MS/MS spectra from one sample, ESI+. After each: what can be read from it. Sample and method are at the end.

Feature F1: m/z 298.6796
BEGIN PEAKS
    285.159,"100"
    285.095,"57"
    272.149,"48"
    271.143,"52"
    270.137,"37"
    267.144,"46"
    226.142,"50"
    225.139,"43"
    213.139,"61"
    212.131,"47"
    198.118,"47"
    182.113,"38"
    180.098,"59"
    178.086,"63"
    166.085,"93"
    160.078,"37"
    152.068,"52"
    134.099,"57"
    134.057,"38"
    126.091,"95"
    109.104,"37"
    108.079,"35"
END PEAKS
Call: Unassigned. Retention 5.5 min.

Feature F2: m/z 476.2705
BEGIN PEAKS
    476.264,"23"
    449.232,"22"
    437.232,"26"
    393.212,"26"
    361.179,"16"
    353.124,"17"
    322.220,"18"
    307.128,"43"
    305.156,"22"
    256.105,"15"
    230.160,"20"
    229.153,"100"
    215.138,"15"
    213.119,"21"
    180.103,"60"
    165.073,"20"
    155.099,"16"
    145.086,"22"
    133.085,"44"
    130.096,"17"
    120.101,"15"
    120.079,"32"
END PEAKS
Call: Small ions: 145.086 C7H13O3+, 120.101 C5H14NO2+. Retention 4.6 min.

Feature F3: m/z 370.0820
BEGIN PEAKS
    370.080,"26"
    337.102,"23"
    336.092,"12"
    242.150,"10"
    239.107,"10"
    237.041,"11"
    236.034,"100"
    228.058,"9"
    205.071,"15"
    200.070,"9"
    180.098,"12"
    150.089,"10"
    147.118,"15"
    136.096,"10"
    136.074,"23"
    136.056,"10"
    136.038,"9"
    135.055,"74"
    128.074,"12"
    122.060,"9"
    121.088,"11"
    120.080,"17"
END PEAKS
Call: Best ion formula, uncertain: C16H15F3N3O2S+. (p = 0.85). Retention 4.4 min.
Peaks: 120.080 C8H10N+ | 121.088 C8H11N+• | 135.055 C7H7N2O+ | 200.070 C12H10NO2+ (loss of C4H5F3N2S) | 205.071 C9H10F3NO+• | 337.102 C16H14F3N3O2+• | 370.080 C16H15F3N3O2S+ (precursor)

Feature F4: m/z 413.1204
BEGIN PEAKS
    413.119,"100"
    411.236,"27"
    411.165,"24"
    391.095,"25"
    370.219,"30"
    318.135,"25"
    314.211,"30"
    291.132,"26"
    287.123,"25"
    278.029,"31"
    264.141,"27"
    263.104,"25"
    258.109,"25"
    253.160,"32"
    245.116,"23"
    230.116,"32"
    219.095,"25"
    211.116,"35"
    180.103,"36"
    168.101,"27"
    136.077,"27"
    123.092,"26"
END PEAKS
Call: Ion formula C20H22NaO8+; adduct and structure open. This ion alone may not settle the call. Some main peaks are unassigned, so the spectrum may be mixed. Retention 5.0 min.

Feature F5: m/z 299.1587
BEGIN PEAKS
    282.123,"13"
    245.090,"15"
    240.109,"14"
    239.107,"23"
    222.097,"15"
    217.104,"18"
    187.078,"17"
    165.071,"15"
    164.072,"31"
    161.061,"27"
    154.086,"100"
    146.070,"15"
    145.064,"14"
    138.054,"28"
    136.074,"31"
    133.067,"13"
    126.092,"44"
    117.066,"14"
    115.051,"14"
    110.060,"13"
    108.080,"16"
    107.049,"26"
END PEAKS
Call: Small ions: 154.086 C8H12NO2+, 126.092 C7H12NO+, 110.060 C6H8NO+, 108.080 C7H10N+, 107.049 C7H7O+. Retention 4.4 min.

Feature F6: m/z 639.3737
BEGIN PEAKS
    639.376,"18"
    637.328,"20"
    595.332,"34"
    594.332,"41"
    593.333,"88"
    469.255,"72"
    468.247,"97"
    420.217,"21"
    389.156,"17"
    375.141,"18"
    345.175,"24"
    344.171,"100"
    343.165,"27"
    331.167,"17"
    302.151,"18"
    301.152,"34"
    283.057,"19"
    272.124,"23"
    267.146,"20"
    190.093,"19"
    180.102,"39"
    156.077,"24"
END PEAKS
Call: Ion C35H51N4O7+, likely [M+H]+ of C35H50N4O7; structure open. Class: Tetrapyrroles and derivatives. This scan alone may not settle the call. (p = 0.84). Retention 5.6 min.
Peaks: 156.077 C6H10N3O2+ | 180.102 C10H14NO2+ | 267.146 C14H21NO4+• | 283.057 C14H9N3O4+• | 301.152 C14H23NO6+• | 343.165 C19H23N2O4+ | 344.171 C19H24N2O4+• | 389.156 C19H23N3O6+• | 420.217 C26H30NO4+ | 468.247 C26H34N3O5+ (loss of C9H17NO2) | 593.333 C33H45N4O6+ (loss of C2H6O) | 639.376 C35H51N4O7+ (precursor)

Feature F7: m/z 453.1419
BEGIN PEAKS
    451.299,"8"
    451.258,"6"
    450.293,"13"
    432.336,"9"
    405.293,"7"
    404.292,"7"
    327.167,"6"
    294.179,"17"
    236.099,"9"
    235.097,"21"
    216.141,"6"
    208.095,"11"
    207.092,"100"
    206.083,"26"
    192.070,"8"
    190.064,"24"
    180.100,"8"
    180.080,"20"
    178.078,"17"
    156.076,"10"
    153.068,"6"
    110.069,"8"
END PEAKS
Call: Ion C22H22ClN6O3+, likely [M+H]+ of C22H21ClN6O3; structure open. This scan alone may not settle the call. (p = 0.78). Retention 5.6 min.
Peaks: 156.076 C6H10N3O2+ | 178.078 C14H10+• | 180.080 C13H10N+ | 190.064 C14H8N+ | 206.083 C14H10N2+• | 207.092 C14H11N2+ | 235.097 C14H11N4+

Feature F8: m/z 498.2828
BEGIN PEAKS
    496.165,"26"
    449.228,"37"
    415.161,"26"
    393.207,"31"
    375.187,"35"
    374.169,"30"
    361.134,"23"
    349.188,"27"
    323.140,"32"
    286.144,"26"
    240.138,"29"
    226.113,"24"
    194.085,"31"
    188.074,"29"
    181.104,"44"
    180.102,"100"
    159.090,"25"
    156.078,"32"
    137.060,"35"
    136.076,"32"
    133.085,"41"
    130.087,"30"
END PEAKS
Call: Small ions: 137.060 C8H9O2+. Retention 4.7 min.

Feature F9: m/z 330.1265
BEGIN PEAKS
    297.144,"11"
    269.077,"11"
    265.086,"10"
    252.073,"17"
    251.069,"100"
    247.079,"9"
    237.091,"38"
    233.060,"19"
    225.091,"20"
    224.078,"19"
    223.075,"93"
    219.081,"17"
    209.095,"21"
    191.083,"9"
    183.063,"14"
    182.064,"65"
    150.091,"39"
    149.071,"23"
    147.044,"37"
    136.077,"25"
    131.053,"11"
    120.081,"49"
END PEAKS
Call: Ion formula C17H20N3O2S+; adduct and structure open. Class: Benzimidazoles. (p = 1.00). Retention 4.6 min.
Peaks: 120.081 C8H10N+ | 131.053 C6H11OS+ (loss of C11H9N3O) | 147.044 C9H7O2+ (loss of C8H13N3S) | 149.071 C8H9N2O+ (loss of C9H11NOS) | 150.091 C9H12NO+ (loss of C8H8N2OS) | 182.064 C9H12NOS+ (loss of C8H8N2O) | 191.083 C7H15N2O2S+ (loss of C10H5N) | 209.095 C15H13O+ (loss of C2H7N3OS) | 219.081 C11H13N3S+• | 223.075 C15H11O2+ (loss of C2H9N3S) | 225.091 C15H13O2+ (loss of C2H7N3S) | 233.060 C11H11N3OS+• | 237.091 C16H13O2+ (loss of CH7N3S) | 247.079 C14H15O2S+ (loss of C3H5N3) | 265.086 C12H15N3O2S+•

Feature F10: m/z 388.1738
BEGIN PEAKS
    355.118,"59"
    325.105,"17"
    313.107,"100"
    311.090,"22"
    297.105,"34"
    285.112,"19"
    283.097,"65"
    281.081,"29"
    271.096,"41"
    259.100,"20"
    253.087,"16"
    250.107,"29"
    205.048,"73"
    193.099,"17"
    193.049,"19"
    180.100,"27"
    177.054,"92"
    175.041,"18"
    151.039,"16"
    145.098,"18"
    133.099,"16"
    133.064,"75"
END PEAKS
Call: Best ion formula, uncertain: C21H26NO6+. This scan alone may not settle the call. Retention 4.9 min.

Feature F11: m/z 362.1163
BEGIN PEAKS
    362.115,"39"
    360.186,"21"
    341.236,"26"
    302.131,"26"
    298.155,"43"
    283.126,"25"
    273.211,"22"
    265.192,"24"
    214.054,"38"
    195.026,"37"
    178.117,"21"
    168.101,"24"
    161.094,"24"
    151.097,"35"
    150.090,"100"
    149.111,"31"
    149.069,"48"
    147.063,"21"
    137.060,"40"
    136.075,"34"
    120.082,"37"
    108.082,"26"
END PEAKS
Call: Tentatively Omeprazole sulfone, COc1ccc2nc(S(=O)(=O)Cc3ncc(C)c(OC)c3C)[nH]c2c1 (C17H19N3O4S, [M+H]+). Retention 4.8 min.

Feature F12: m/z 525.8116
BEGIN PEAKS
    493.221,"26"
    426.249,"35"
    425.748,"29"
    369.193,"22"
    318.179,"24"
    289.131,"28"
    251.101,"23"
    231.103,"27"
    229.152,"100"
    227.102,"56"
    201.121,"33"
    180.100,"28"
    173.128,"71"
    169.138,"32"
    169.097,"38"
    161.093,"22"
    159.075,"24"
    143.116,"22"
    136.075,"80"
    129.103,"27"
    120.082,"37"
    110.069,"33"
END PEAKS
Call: Small ions: 173.128 C8H17N2O2+, 169.097 C8H13N2O2+, 159.075 C6H11N2O3+, 136.075 C8H10NO+. Commonly read as 136.075 (tyrosine immonium), though other structures fit. Retention 4.0 min.

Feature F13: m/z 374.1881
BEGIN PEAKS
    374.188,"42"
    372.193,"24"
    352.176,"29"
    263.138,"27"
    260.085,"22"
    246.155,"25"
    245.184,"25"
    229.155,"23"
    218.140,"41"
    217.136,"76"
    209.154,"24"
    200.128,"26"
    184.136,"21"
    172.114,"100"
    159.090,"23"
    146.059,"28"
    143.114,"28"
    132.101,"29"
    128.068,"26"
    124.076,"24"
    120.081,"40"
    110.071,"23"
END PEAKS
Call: Best ion formula, uncertain: C20H25FN3O3+. This scan alone may not settle the call. Retention 4.1 min.

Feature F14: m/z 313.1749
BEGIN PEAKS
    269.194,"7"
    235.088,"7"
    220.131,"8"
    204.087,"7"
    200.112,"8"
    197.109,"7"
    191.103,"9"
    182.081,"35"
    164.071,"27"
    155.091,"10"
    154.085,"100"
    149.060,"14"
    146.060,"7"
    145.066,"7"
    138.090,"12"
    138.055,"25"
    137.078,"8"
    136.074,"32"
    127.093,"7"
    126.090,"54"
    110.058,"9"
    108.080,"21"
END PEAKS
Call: Small ions: 138.055 C7H8NO2+. Tentative formulas, best first: C15H25N2O5+ (score 0.34, explains 51%). Retention 5.1 min.

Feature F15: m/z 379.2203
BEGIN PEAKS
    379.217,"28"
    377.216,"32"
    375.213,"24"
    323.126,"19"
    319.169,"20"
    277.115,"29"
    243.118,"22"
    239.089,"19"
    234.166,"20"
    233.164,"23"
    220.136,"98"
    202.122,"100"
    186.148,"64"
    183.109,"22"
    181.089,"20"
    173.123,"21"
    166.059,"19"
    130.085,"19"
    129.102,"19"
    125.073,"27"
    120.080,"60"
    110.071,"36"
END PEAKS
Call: Small ions: 129.102 C6H13N2O+, 120.080 C8H10N+. Commonly read as 120.080 (phenylalanine immonium), though other structures fit. Retention 3.6 min.

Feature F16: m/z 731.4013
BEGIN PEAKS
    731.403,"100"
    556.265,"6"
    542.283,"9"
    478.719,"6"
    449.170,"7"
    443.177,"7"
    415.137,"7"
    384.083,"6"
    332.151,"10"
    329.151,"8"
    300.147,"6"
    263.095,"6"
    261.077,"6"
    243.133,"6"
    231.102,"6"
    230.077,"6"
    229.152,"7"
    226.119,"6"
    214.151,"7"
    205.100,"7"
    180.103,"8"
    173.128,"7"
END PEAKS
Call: Best ion formula, uncertain: C31H64NaO17+. This ion alone may not settle the call. Retention 4.2 min.

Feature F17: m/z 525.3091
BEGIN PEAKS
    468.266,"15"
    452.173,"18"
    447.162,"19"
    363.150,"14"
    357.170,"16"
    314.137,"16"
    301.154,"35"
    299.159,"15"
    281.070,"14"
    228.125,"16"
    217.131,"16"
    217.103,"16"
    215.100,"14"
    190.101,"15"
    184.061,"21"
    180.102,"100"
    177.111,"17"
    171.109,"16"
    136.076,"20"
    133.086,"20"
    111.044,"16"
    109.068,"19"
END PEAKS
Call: Small ions: 133.086 C6H13O3+, 111.044 C6H7O2+. Commonly read as 133.086 (polyethylene glycol unit), though other structures fit. Retention 5.3 min.

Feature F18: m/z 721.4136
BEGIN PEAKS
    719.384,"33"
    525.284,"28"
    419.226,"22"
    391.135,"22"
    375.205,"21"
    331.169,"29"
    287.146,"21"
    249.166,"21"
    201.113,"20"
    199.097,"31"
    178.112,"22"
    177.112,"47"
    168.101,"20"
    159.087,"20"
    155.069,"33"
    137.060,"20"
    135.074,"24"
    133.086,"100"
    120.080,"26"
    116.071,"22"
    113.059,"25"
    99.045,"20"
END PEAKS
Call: Small ions: 137.060 C8H9O2+, 120.080 C8H10N+, 116.071 C5H10NO2+, 113.059 C6H9O2+. Commonly read as 120.080 (phenylalanine immonium), though other structures fit. Retention 5.1 min.

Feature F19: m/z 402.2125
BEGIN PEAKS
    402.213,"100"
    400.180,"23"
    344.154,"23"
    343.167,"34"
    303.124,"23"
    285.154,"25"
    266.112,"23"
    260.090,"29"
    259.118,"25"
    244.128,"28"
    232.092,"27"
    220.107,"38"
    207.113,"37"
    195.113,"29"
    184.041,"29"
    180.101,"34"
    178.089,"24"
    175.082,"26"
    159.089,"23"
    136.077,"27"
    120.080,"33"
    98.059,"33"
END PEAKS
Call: Best ion formula, uncertain: C20H28N5O4+. (p = 0.53). Retention 4.1 min.
Peaks: 120.080 C8H10N+ | 175.082 C5H11N4O3+ | 180.101 C10H14NO2+ | 195.113 C10H15N2O2+ | 220.107 C11H14N3O2+ (loss of C9H14N2O2) | 244.128 C10H18N3O4+ (loss of C10H10N2) | 259.118 C13H15N4O2+ (loss of C7H13NO2) | 260.090 C14H14NO4+ (loss of C6H14N4) | 266.112 C12H16N3O4+ (loss of C8H12N2) | 285.154 C12H21N4O4+ (loss of C8H7N) | 303.124 C18H15N4O+ (loss of C2H13NO3) | 402.213 C20H28N5O4+ (precursor)

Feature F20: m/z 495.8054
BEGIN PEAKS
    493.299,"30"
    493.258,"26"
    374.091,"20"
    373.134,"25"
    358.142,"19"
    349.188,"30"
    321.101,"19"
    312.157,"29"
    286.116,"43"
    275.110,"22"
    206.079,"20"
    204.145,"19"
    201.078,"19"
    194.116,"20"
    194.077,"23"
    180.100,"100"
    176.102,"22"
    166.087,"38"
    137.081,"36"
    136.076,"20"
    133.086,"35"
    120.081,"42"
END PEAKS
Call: Small ions: 137.081 C5H13O4+, 136.076 C8H10NO+, 133.086 C6H13O3+. Commonly read as 136.076 (tyrosine immonium), 133.086 (polyethylene glycol unit), though other structures fit. Retention 4.7 min.

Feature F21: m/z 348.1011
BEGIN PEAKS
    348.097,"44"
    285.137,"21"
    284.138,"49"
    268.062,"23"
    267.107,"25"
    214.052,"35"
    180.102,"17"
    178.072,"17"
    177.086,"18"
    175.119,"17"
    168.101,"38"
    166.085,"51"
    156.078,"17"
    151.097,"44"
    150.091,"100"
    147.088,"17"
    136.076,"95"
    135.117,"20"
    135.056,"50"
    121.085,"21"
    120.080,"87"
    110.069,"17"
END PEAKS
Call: Ion C16H18N3O4S+, likely [M+H]+ of C16H17N3O4S; structure open. (p = 0.87). Retention 3.7 min.
Peaks: 120.080 C8H10N+ | 135.056 C7H7N2O+ | 135.117 C10H15+ | 136.076 C8H10NO+ | 150.091 C9H12NO+ (loss of C7H6N2O3S) | 166.085 C9H12NO2+ (loss of C7H6N2O2S) | 168.101 C9H14NO2+ (loss of C7H4N2O2S) | 177.086 C6H13N2O4+ (loss of C10H5NS) | 268.062 C12H14NO4S+ (loss of C4H4N2) | 284.138 C16H18N3O2+ (loss of O2S) | 348.097 C16H18N3O4S+ (precursor)
Candidates for C16H17N3O4S [M+H]+, with the chance of each: COc1c(C)cnc(CS(=O)(=O)c2nc3ccc(O)cc3[nH]2)c1C (0.45) | COc1c(CO)cnc(CS(=O)c2nc3ccc(O)cc3[nH]2)c1C (in silico) (0.03) | something else (0.52)

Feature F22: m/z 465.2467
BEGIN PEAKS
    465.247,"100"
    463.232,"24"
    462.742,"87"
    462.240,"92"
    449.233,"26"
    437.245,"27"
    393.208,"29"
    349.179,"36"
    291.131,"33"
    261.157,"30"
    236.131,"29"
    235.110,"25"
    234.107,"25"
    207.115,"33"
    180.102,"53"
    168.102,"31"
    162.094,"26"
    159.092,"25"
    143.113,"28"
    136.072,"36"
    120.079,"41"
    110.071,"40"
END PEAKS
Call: Small ions: 159.092 C10H11N2+, 110.071 C5H8N3+. Commonly read as 159.092 (tryptophan immonium), 110.071 (histidine immonium), though other structures fit. Retention 4.5 min.

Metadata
Listed for the study as a whole: Homo sapiens, Rattus norvegicus
Mass spectrometer: maXis
Preparation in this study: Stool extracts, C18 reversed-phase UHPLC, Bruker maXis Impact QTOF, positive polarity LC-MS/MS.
Material: stool
Method: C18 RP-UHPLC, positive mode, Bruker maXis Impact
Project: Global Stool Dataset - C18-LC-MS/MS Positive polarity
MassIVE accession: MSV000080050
